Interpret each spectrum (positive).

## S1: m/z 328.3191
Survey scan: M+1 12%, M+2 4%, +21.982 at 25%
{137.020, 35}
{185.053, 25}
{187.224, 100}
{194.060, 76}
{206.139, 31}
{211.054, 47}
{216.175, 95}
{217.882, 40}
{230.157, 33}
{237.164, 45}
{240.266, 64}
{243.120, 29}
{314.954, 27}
Tentative composition C20H42NO2+. This scan alone may not settle the call. Some main peaks are unassigned, so the spectrum may be mixed. Retention 600 s. CE 15.

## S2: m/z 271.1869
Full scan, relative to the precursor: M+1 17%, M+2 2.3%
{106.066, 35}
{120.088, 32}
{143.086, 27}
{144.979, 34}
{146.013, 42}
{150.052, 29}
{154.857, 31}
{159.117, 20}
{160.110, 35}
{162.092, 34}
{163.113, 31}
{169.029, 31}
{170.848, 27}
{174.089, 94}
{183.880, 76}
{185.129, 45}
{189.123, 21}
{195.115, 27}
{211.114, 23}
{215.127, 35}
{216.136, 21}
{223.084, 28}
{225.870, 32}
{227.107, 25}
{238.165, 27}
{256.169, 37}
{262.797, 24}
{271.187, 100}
Unknown. Retention 442 s. CE 15.

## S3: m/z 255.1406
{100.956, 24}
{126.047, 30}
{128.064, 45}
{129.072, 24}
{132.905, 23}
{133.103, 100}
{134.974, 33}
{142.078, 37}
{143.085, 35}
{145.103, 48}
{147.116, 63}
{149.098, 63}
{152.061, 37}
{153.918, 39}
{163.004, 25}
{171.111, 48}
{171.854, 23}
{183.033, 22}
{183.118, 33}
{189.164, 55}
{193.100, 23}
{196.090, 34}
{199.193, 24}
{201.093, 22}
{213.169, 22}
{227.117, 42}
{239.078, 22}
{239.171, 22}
Tentative composition C14H21O4+. The selected precursor is its M+2 isotope peak. The spectrum may be mixed. Retention 399 s. CE 15.

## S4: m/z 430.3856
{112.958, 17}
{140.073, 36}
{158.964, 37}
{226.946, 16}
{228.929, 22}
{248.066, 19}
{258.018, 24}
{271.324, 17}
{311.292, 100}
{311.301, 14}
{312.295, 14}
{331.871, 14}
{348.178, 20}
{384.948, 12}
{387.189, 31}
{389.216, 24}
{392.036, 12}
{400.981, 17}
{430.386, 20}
Tentative composition C25H52NO4+. The call may need more than this one scan. Some main peaks are unassigned, so the spectrum may be mixed. The spectrum may be mixed. Retention 778 s. CE 15.

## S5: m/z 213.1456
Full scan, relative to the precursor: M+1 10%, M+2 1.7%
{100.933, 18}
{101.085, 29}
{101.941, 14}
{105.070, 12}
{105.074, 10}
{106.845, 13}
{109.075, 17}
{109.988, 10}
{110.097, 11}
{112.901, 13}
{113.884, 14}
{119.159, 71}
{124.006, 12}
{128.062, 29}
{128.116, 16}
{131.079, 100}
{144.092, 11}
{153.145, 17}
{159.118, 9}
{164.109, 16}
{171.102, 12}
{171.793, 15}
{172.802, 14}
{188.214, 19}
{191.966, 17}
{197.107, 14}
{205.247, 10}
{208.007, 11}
Not annotated. Retention 405 s. CE 15.

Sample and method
Instrument: Waters SYNAPT G2-S
